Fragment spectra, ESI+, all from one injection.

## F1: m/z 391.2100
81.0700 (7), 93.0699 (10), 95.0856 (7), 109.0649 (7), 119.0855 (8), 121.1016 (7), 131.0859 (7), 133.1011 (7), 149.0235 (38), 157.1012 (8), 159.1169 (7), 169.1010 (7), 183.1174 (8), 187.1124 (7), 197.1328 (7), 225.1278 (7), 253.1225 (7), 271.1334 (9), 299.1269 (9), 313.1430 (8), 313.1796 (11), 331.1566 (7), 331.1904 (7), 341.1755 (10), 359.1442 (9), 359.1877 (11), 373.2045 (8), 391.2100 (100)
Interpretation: Best ion formula, uncertain: C20H32NaO6+. Retention 8.8 min.
Peak formulas, by exact mass: 81.0700: C6H9+ | 93.0699: C7H9+ | 95.0856: C7H11+ | 109.0649: C7H9O+ | 119.0855: C9H11+ | 121.1016: C9H13+ | 131.0859: C10H11+ | 133.1011: C10H13+ | 149.0235: C8H5O3+ | 157.1012: C12H13+ | 159.1169: C12H15+ | 169.1010: C13H13+ | 183.1174: C14H15+ | 187.1124: C13H15O+ | 197.1328: C15H17+ (C5H15NaO6 lost) | 253.1225: C17H17O2+ (C3H15NaO4 lost) | 271.1334: C17H19O3+ (C3H13NaO3 lost) | 313.1796: C20H25O3+ (H7NaO3 lost) | 331.1904: C20H27O4+ (H5NaO2 lost) | 391.2100: C20H32NaO6+ precursor

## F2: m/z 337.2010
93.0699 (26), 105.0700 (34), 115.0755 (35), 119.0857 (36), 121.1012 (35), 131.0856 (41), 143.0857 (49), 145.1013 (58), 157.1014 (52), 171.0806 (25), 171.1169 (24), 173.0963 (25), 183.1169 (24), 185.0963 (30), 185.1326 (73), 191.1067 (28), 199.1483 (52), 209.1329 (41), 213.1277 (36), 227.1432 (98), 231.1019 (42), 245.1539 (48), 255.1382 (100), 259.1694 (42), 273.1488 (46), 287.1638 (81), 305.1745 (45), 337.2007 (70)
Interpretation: Ion C19H29O5+, likely [M+H]+ of C19H28O5; structure open. Retention 8.9 min.
Peak formulas, by exact mass: 93.0699: C7H9+ | 105.0700: C8H9+ | 115.0755: C6H11O2+ | 119.0857: C9H11+ | 121.1012: C9H13+ | 131.0856: C10H11+ | 143.0857: C11H11+ (C8H18O5 lost) | 145.1013: C11H13+ (C8H16O5 lost) | 157.1014: C12H13+ (C7H16O5 lost) | 171.0806: C12H11O+ (C7H18O4 lost) | 171.1169: C13H15+ (C6H14O5 lost) | 173.0963: C12H13O+ (C7H16O4 lost) | 183.1169: C14H15+ (C5H14O5 lost) | 185.0963: C13H13O+ (C6H16O4 lost) | 185.1326: C14H17+ (C5H12O5 lost) | 191.1067: C12H15O2+ (C7H14O3 lost) | 199.1483: C15H19+ (C4H10O5 lost) | 209.1329: C16H17+ (C3H12O5 lost) | 227.1432: C16H19O+ (C3H10O4 lost) | 245.1539: C16H21O2+ (C3H8O3 lost) | 255.1382: C17H19O2+ (C2H10O3 lost) | 259.1694: C17H23O2+ (C2H6O3 lost) | 273.1488: C17H21O3+ (C2H8O2 lost) | 287.1638: C18H23O3+ (CH6O2 lost) | 305.1745: C18H25O4+ (CH4O lost) | 337.2007: C19H29O5+ precursor

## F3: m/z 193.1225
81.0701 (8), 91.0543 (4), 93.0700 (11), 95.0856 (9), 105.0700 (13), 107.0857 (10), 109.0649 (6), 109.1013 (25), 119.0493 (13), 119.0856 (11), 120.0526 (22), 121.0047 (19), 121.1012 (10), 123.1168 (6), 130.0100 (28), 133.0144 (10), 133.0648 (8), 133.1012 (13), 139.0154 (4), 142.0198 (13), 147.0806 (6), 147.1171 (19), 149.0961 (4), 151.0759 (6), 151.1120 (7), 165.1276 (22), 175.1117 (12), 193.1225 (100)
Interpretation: Composition C12H17O2+; not identified further. Retention 8.9 min.
Peak formulas, by exact mass: 81.0701: C6H9+ (C6H8O2 lost) | 91.0543: C7H7+ (C5H10O2 lost) | 93.0700: C7H9+ (C5H8O2 lost) | 95.0856: C7H11+ (C5H6O2 lost) | 105.0700: C8H9+ (C4H8O2 lost) | 107.0857: C8H11+ (C4H6O2 lost) | 109.0649: C7H9O+ (C5H8O lost) | 109.1013: C8H13+ (C4H4O2 lost) | 119.0493: C8H7O+ (C4H10O lost) | 119.0856: C9H11+ (C3H6O2 lost) | 121.1012: C9H13+ (C3H4O2 lost) | 123.1168: C9H15+ (C3H2O2 lost) | 133.0648: C9H9O+ (C3H8O lost) | 133.1012: C10H13+ (C2H4O2 lost) | 147.0806: C10H11O+ (C2H6O lost) | 147.1171: C11H15+ (CH2O2 lost) | 149.0961: C10H13O+ (C2H4O lost) | 151.0759: C9H11O2+ (C3H6 lost) | 151.1120: C10H15O+ (C2H2O lost) | 165.1276: C11H17O+ (CO lost) | 175.1117: C12H15O+ (H2O lost) | 193.1225: C12H17O2+ precursor

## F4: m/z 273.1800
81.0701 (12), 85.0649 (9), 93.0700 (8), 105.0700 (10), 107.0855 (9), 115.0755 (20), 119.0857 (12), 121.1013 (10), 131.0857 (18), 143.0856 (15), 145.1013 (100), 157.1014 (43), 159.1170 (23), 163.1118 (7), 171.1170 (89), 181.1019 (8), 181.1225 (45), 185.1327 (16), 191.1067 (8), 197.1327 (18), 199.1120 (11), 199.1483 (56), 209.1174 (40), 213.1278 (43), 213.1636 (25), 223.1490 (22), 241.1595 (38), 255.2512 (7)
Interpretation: Fragments with one fitting formula: 121.1013 C9H13+, 115.0755 C6H11O2+, 107.0855 C8H11+, 93.0700 C7H9+, 85.0649 C5H9O+, 81.0701 C6H9+. Retention 9.0 min.

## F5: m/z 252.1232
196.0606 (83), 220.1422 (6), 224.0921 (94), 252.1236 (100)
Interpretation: [M+H]+ of C13H17NO4, probably CCOC(=O)c1cc(C(=O)OCC)c(C)nc1C. Likely class: Pyridines and derivatives. Retention 9.0 min.
Peak formulas, by exact mass: 196.0606: C9H10NO4+ (C4H8 lost) | 224.0921: C11H14NO4+ (C2H4 lost) | 252.1236: C13H18NO4+ precursor
Possible structures for C13H17NO4 [M+H]+ (probability): 72% CCOC(=O)c1cc(C(=O)OCC)c(C)nc1C | 8% diethyl 2-ethylpyridine-3,5-dicarboxylate, CCOC(=O)c1cnc(CC)c(C(=O)OCC)c1 | 20% none of these

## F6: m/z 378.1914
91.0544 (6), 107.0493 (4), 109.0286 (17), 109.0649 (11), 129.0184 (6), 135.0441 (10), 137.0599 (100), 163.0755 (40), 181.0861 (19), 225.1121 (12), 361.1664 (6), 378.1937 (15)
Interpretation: [M+NH4]+ of C20H24O6; best candidate, uncertain: Dibenzo-18-crown-6, c1ccc2c(c1)OCCOCCOc1ccccc1OCCOCCO2. Likely class: Organooxygen compounds. Retention 9.2 min.
Peak formulas, by exact mass: 91.0544: C7H7+ | 107.0493: C7H7O+ | 109.0286: C6H5O2+ | 109.0649: C7H9O+ | 129.0184: C5H5O4+ | 135.0441: C8H7O2+ | 137.0599: C8H9O2+ | 163.0755: C10H11O2+ | 181.0861: C10H13O3+ (C10H15NO3 lost) | 225.1121: C12H17O4+ (C8H11NO2 lost) | 378.1937: C20H28NO6+ precursor
Possible structures for C20H24O6 [M+NH4]+ (probability): 69% Dibenzo-18-crown-6, c1ccc2c(c1)OCCOCCOc1ccccc1OCCOCCO2 | 7% c1ccc2c(c1)OCCOCCOCCOc1ccccc1OCCO2 | 24% none of these

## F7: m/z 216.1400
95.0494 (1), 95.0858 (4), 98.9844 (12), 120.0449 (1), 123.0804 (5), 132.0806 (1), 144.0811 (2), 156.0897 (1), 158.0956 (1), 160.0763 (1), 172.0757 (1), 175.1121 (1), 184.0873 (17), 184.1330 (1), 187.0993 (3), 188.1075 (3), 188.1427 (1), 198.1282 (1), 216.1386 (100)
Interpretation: Ion C14H18NO+, likely [M+H]+ of C14H17NO; structure open. Retention 9.3 min.

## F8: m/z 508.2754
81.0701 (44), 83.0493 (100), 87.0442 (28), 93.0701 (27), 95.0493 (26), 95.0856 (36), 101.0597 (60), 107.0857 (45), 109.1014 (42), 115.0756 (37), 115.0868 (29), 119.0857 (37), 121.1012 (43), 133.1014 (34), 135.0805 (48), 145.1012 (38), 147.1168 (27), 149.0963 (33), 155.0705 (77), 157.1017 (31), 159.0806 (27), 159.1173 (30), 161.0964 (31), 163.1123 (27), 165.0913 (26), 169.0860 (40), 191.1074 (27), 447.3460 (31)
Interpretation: Ion C23H42NO11+, likely [M+NH4]+ of C23H38O11; structure open. This scan alone may not settle the call. Retention 9.6 min.
Peak formulas, by exact mass: 81.0701: C6H9+ | 83.0493: C5H7O+ | 87.0442: C4H7O2+ | 93.0701: C7H9+ | 95.0493: C6H7O+ | 95.0856: C7H11+ | 101.0597: C5H9O2+ | 107.0857: C8H11+ | 109.1014: C8H13+ | 115.0756: C6H11O2+ | 119.0857: C9H11+ | 121.1012: C9H13+ | 133.1014: C10H13+ | 135.0805: C9H11O+ | 145.1012: C11H13+ | 147.1168: C11H15+ | 149.0963: C10H13O+ | 155.0705: C8H11O3+ | 157.1017: C12H13+ | 159.0806: C11H11O+ | 159.1173: C12H15+ | 161.0964: C11H13O+ | 163.1123: C11H15O+ | 165.0913: C10H13O2+ | 169.0860: C9H13O3+ | 191.1074: C12H15O2+

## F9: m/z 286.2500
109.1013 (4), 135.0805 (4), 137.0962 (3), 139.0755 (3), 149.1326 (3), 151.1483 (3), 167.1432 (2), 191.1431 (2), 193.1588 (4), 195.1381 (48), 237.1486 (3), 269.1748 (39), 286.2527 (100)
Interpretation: Fragments with one fitting formula: 151.1483 C11H19+, 149.1326 C11H17+, 109.1013 C8H13+. Retention 9.8 min.

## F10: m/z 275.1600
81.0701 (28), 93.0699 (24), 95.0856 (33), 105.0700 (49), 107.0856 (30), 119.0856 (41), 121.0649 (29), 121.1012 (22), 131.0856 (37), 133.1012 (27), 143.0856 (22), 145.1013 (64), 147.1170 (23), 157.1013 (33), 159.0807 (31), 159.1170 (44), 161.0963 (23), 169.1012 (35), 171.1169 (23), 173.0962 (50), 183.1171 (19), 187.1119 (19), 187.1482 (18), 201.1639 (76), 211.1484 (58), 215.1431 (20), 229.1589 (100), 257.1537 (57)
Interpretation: Fragments with one fitting formula: 147.1170 C11H15+, 133.1012 C10H13+, 121.1012 C9H13+, 121.0649 C8H9O+, 119.0856 C9H11+, 107.0856 C8H11+, 105.0700 C8H9+, 95.0856 C7H11+, 93.0699 C7H9+, 81.0701 C6H9+. Retention 10.1 min.

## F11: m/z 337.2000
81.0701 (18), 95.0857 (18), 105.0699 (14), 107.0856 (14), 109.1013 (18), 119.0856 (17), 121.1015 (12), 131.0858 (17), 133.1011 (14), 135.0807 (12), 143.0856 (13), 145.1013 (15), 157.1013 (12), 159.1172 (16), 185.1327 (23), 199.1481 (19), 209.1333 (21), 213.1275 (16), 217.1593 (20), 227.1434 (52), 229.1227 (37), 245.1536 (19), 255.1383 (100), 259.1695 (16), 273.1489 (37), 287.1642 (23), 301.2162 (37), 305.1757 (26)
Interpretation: Ion C19H29O5+, likely [M+H]+ of C19H28O5; structure open. Retention 10.2 min.
Peak formulas, by exact mass: 81.0701: C6H9+ | 95.0857: C7H11+ | 105.0699: C8H9+ | 107.0856: C8H11+ | 109.1013: C8H13+ | 119.0856: C9H11+ | 121.1015: C9H13+ | 131.0858: C10H11+ | 133.1011: C10H13+ | 135.0807: C9H11O+ | 143.0856: C11H11+ (C8H18O5 lost) | 145.1013: C11H13+ (C8H16O5 lost) | 157.1013: C12H13+ (C7H16O5 lost) | 159.1172: C12H15+ (C7H14O5 lost) | 185.1327: C14H17+ (C5H12O5 lost) | 199.1481: C15H19+ (C4H10O5 lost) | 209.1333: C16H17+ (C3H12O5 lost) | 217.1593: C15H21O+ (C4H8O4 lost) | 227.1434: C16H19O+ (C3H10O4 lost) | 245.1536: C16H21O2+ (C3H8O3 lost) | 255.1383: C17H19O2+ (C2H10O3 lost) | 259.1695: C17H23O2+ (C2H6O3 lost) | 273.1489: C17H21O3+ (C2H8O2 lost) | 287.1642: C18H23O3+ (CH6O2 lost) | 305.1757: C18H25O4+ (CH4O lost)

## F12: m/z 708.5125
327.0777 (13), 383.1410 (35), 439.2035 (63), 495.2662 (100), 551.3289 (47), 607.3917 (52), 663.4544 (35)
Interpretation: Mass differences fit C2H7N to 663.4544. Formula candidates: C44H71NO4P+ (score 0.19, explains 94%). Retention 11.0 min.

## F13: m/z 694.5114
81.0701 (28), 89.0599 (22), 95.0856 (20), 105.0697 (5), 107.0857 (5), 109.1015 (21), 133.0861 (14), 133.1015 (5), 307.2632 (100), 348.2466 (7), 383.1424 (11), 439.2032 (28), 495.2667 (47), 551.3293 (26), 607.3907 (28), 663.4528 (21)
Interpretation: Fragments with one fitting formula: 133.1015 C10H13+, 133.0861 C6H13O3+, 109.1015 C8H13+, 107.0857 C8H11+, 95.0856 C7H11+, 89.0599 C4H9O2+, 81.0701 C6H9+. Retention 11.1 min.

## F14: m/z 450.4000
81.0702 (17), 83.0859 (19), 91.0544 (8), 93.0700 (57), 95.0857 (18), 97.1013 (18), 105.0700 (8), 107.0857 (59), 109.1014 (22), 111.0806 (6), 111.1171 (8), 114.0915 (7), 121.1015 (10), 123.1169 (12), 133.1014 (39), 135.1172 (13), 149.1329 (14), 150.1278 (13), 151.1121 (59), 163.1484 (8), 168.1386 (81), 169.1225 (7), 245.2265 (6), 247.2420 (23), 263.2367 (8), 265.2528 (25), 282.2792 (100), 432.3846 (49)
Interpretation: Fragments with one fitting formula: 169.1225 C10H17O2+, 168.1386 C10H18NO+, 163.1484 C12H19+, 151.1121 C10H15O+, 150.1278 C10H16N+, 149.1329 C11H17+, 135.1172 C10H15+, 133.1014 C10H13+, 123.1169 C9H15+, 121.1015 C9H13+, 114.0915 C6H12NO+, 111.1171 C8H15+, 111.0806 C7H11O+, 109.1014 C8H13+, 107.0857 C8H11+, 105.0700 C8H9+, 97.1013 C7H13+, 95.0857 C7H11+, 93.0700 C7H9+, 91.0544 C7H7+, 83.0859 C6H11+, 81.0702 C6H9+. Retention 11.4 min.

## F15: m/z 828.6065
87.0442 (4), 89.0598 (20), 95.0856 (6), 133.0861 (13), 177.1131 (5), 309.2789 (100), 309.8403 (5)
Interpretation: Tentatively CCCCCCCCC=CCCCCCCCC(=O)OCCOCCOCCOCCOCCOCCOCCOCCOCCOCCOCCOCCO or a related isomer (C42H82O14, [M+NH4]+). Retention 11.4 min.
Peak formulas, by exact mass: 87.0442: C4H7O2+ | 89.0598: C4H9O2+ | 95.0856: C7H11+ | 133.0861: C6H13O3+ | 177.1131: C8H17O4+ | 309.2789: C20H37O2+
Possible structures for C42H82O14 [M+NH4]+ (probability): 65% CCCCCCCCC=CCCCCCCCC(=O)OCCOCCOCCOCCOCCOCCOCCOCCOCCOCCOCCOCCO | 35% none of these

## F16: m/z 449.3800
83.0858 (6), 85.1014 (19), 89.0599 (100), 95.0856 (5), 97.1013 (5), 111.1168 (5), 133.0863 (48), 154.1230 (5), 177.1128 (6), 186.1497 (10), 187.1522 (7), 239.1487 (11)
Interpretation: Fragments with one fitting formula: 133.0863 C6H13O3+, 111.1168 C8H15+, 95.0856 C7H11+, 89.0599 C4H9O2+, 85.1014 C6H13+, 83.0858 C6H11+. Retention 11.6 min.

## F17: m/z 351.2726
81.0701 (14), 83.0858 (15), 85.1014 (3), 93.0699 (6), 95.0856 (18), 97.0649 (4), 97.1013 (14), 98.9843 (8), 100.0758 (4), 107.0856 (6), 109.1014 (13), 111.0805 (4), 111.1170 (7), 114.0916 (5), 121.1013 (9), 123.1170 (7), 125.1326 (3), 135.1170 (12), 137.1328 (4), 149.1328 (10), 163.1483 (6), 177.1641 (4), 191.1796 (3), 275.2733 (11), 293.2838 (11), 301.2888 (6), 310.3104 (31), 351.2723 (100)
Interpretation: Fragments with one fitting formula: 163.1483 C12H19+, 149.1328 C11H17+, 137.1328 C10H17+, 135.1170 C10H15+, 125.1326 C9H17+, 123.1170 C9H15+, 121.1013 C9H13+, 114.0916 C6H12NO+, 111.1170 C8H15+, 111.0805 C7H11O+, 109.1014 C8H13+, 107.0856 C8H11+, 100.0758 C5H10NO+, 97.1013 C7H13+, 97.0649 C6H9O+, 95.0856 C7H11+, 93.0699 C7H9+, 85.1014 C6H13+, 83.0858 C6H11+, 81.0701 C6H9+. Retention 11.7 min.

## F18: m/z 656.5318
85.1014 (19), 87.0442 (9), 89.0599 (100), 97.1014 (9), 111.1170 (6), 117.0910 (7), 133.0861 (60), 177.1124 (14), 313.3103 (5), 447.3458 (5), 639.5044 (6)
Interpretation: Tentatively CCCCCCCCCCCCCCCCOCCOCCOCCOCCOCCOCCOCCOCCOCCO or a related isomer (C34H70O10, [M+NH4]+). Likely class: Organooxygen compounds. Retention 11.8 min.
Peak formulas, by exact mass: 85.1014: C6H13+ | 87.0442: C4H7O2+ | 97.1014: C7H13+ | 111.1170: C8H15+ | 117.0910: C6H13O2+ | 313.3103: C20H41O2+ | 639.5044: C34H71O10+ (NH3 lost)
Possible structures for C34H70O10 [M+NH4]+ (probability): 67% CCCCCCCCCCCCCCCCOCCOCCOCCOCCOCCOCCOCCOCCOCCO | 33% none of these

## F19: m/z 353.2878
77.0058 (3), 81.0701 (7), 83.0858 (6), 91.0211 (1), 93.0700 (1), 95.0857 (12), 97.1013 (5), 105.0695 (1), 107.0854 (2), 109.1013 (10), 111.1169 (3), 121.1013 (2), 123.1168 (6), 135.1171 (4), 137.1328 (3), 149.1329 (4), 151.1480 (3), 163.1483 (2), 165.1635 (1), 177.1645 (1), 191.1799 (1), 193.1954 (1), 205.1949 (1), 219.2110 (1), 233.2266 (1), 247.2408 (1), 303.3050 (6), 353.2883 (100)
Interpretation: Formula candidates: C22H41OS+ (score 0.50, explains 97%). If C22H41OS+: peaks explained: 303.3050 C22H39+, 233.2266 C17H29+, 219.2110 C16H27+, 205.1949 C15H25+, 193.1954 C14H25+, 191.1799 C14H23+, 177.1645 C13H21+, 165.1635 C12H21+, 163.1483 C12H19+, 151.1480 C11H19+, 149.1329 C11H17+, 137.1328 C10H17+, 135.1171 C10H15+, 123.1168 C9H15+, 121.1013 C9H13+, 111.1169 C8H15+, 109.1013 C8H13+, 107.0854 C8H11+, 105.0695 C8H9+, 97.1013 C7H13+, 95.0857 C7H11+, 93.0700 C7H9+, 91.0211 C3H7OS+, 83.0858 C6H11+, 81.0701 C6H9+, 77.0058 C2H5OS+. Retention 11.9 min.

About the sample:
Source given for the study: environmental samples
Instrument: Q Exactive
Preparation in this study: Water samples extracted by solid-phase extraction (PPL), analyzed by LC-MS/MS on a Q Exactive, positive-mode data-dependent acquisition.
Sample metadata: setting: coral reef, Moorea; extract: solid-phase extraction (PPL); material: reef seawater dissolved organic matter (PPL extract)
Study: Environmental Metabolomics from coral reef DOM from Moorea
